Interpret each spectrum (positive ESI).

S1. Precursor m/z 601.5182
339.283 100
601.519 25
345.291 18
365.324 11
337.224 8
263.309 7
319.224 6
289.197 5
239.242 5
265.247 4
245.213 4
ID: The ion is C39H69O4+. This scan alone may not settle the call. Much of the strong signal is not assigned to this ion. tR 19.9 min.

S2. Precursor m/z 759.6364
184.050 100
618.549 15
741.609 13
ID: Ion formula probably C43H88N2O6P+. Confidence 0.53. tR 21.9 min.

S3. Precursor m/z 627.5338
341.305 100 C21H41O3+
627.534 44 C41H71O4+ precursor
95.085 33 C7H11+
119.085 26 C9H11+
203.179 23 C15H23+
109.101 19 C8H13+
133.101 19 C10H13+
91.054 17 C7H7+
105.070 15 C8H9+
93.070 12 C7H9+
123.117 11 C9H15+
395.316 11 C24H43O4+
97.101 10 C7H13+
121.101 9 C9H13+
ID: Ion formula probably C41H71O4+. tR 17.3 min.

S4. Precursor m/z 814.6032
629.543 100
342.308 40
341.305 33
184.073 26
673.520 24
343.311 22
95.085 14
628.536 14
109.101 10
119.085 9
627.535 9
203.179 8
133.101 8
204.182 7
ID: Low-mass fragments fit 133.101 C10H13+, 119.085 C9H11+, 109.101 C8H13+, 95.085 C7H11+. tR 17.9 min.

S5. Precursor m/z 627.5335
341.305 100 C21H41O3+
627.534 44 C41H71O4+ precursor
95.085 31 C7H11+
119.085 24 C9H11+
203.179 23 C15H23+
133.101 19 C10H13+
109.101 18 C8H13+
91.054 17 C7H7+
105.070 16 C8H9+
123.117 12 C9H15+
93.070 11 C7H9+
395.316 11 C24H43O4+
97.101 11 C7H13+
131.086 9 C10H11+
ID: Ion formula probably C41H71O4+. tR 17.2 min.

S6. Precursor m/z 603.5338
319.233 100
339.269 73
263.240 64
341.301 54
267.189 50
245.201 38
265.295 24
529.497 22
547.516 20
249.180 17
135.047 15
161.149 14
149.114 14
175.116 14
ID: Ion formula probably C39H71O4+. Much of the strong signal is not assigned to this ion. tR 21.3 min.

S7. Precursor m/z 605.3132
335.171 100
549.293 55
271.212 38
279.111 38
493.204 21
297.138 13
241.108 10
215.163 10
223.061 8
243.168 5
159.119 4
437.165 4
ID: The ion is C33H51O6P2+. This scan alone may not settle the call. tR 20.3 min.

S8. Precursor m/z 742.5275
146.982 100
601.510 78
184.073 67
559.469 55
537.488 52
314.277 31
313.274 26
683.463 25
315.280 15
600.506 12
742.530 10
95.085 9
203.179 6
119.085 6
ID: Ion formula probably C41H75NO8P+. Class: Glycerophospholipids. The selected precursor is its M+2 isotope peak. Confidence 0.85. tR 19.1 min.

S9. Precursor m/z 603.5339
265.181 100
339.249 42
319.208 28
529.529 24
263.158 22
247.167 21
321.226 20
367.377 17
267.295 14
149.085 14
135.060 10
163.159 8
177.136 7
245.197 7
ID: The ion is C39H71O4+. This scan alone may not settle the call. tR 21.1 min.

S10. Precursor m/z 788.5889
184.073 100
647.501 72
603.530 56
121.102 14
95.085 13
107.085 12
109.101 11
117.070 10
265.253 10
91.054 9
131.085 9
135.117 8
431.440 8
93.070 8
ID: Low-mass fragments fit 135.117 C10H15+, 131.085 C10H11+, 121.102 C9H13+, 117.070 C9H9+, 109.101 C8H13+, 107.085 C8H11+, 95.085 C7H11+, 93.070 C7H9+, 91.054 C7H7+. tR 17.1 min.

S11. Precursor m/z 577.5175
265.252 100 C18H33O+
247.272 22
135.101 14 C6H15O3+
503.516 13
321.324 13
237.247 10
151.079 8
149.099 7
165.129 6
137.112 6
121.143 5
123.141 5
521.575 5
221.269 4
ID: Ion formula probably C37H69O4+. Confidence 0.79. tR 20.7 min.

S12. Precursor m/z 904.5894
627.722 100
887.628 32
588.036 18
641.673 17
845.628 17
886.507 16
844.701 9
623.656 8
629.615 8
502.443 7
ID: Ion formula probably C47H87NO13P+. Much of the strong signal is not assigned to this ion. tR 17.2 min.

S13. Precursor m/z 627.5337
341.305 100 C21H41O3+
627.535 55 C41H71O4+ precursor
95.085 39 C7H11+
119.086 28 C9H11+
203.180 24 C15H23+
109.101 22 C8H13+
133.101 20 C10H13+
105.070 20 C8H9+
91.054 19 C7H7+
93.070 16 C7H9+
123.117 14 C9H15+
97.101 13 C7H13+
121.101 13 C9H13+
131.086 12 C10H11+
ID: Ion formula probably C41H71O4+. tR 17.6 min.

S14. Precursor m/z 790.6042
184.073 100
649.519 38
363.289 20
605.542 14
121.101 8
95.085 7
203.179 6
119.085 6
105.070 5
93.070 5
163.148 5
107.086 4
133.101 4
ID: Low-mass fragments fit 121.101 C9H13+, 119.085 C9H11+, 105.070 C8H9+, 95.085 C7H11+. tR 18.3 min.

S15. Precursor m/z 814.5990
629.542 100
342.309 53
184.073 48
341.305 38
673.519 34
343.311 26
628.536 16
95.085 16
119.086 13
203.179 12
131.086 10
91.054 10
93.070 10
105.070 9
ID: Low-mass fragments fit 131.086 C10H11+, 119.086 C9H11+, 105.070 C8H9+, 95.085 C7H11+, 93.070 C7H9+, 91.054 C7H7+. tR 17.7 min.

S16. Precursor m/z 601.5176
601.519 100 C39H69O4+ precursor
95.085 49 C7H11+
109.101 27 C8H13+
121.101 22 C9H13+
135.117 22 C10H15+
265.253 17 C18H33O+
97.101 17 C7H13+
123.117 15 C9H15+
149.133 13 C11H17+
137.133 10 C10H17+
93.070 10 C7H9+
263.237 10 C18H31O+
107.085 10 C8H11+
163.148 9 C12H19+
ID: C39H69O4+; most likely C39H70O5 as [M+H-H2O]+. No structure assigned. Confidence 0.84. tR 19.5 min.

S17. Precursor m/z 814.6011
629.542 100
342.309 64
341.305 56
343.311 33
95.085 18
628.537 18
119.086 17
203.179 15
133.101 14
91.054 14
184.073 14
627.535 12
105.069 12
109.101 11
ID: Low-mass fragments fit 133.101 C10H13+, 119.086 C9H11+, 109.101 C8H13+, 105.069 C8H9+, 95.085 C7H11+, 91.054 C7H7+. tR 17.5 min.

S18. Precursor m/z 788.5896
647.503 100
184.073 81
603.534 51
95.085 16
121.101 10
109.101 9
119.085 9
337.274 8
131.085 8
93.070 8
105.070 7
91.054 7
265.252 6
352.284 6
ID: Low-mass fragments fit 131.085 C10H11+, 121.101 C9H13+, 119.085 C9H11+, 109.101 C8H13+, 105.070 C8H9+, 95.085 C7H11+, 93.070 C7H9+, 91.054 C7H7+. tR 17.2 min.

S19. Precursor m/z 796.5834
184.049 100
736.547 28
737.595 12
753.529 11 C42H76NO8P+•
655.621 7
735.636 5
612.648 4
ID: C45H83NO8P+; most likely C45H82NO8P as [M+H]+. No structure assigned. Class: Glycerophospholipids. This scan alone may not settle the call. Confidence 0.90. tR 19.7 min.

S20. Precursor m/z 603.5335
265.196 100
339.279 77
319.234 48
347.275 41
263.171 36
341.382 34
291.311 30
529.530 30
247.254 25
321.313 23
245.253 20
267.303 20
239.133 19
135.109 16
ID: Ion formula probably C39H71O4+. tR 17.4 min.

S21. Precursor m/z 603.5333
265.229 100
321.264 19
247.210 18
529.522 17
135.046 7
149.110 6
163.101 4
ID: The ion is C39H71O4+. This scan alone may not settle the call. Much of the strong signal is not assigned to this ion. tR 20.9 min.

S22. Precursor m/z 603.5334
265.181 100 C16H25O3+
247.188 24
321.240 21
529.504 15
135.040 12
149.049 7
361.220 6
151.089 5
163.103 5
291.321 5
347.326 5
269.208 5
165.117 4
585.398 4
ID: C39H71O4+; most likely C39H72O5 as [M+H-H2O]+. No structure assigned. Class: Glycerolipids. This scan alone may not settle the call. Confidence 0.90. tR 17.2 min.

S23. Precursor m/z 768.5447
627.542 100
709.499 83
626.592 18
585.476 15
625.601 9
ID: Ion formula probably C43H77NO8P+. The selected precursor is its M+2 isotope peak. tR 19.4 min.

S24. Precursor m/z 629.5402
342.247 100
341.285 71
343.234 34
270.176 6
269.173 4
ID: Ion formula probably C41H71O4+. The selected precursor is its M+2 isotope peak. tR 17.1 min.

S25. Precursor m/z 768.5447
146.982 100 C2H5NaO4P+
585.485 76
563.504 48 C36H67O4+
709.478 26 C38H71NaO8P+ (loss of C3H9N)
627.526 21
184.073 19
768.551 11 C41H80NNaO8P+ precursor
340.293 8
339.290 6 C21H39O3+
341.296 5
ID: Ion formula probably C41H80NNaO8P+. Class: Glycerophospholipids. Confidence 0.74. tR 19.4 min.

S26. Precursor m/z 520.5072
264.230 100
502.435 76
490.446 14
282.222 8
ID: The ion is C34H66NO2+. This scan alone may not settle the call. tR 20.6 min.

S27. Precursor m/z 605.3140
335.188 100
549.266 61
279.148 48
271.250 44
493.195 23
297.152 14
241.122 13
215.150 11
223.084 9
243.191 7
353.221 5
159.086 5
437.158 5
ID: The ion is C33H51O6P2+. This scan alone may not settle the call. tR 20.1 min.

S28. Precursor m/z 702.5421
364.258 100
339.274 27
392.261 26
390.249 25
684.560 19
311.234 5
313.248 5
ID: The ion is C39H77NO7P+. This scan alone may not settle the call. tR 21.7 min.

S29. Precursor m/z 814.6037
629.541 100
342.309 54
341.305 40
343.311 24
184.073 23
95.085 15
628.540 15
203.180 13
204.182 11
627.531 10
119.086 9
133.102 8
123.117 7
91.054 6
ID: Low-mass fragments fit 133.102 C10H13+, 123.117 C9H15+, 119.086 C9H11+, 95.085 C7H11+, 91.054 C7H7+. tR 17.4 min.

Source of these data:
Source: Homo sapiens
Instrument: LTQ Orbitrap Velos
This injection: method: positive ion mode lipidomics, LC-MS/MS; strain: Huh7 cell line; material: cultured cells (lipid extract); time: 48 h post infection; treatment: Zika virus infection
Data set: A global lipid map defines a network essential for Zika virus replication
Keywords: lipidomics, Zika virus
Repository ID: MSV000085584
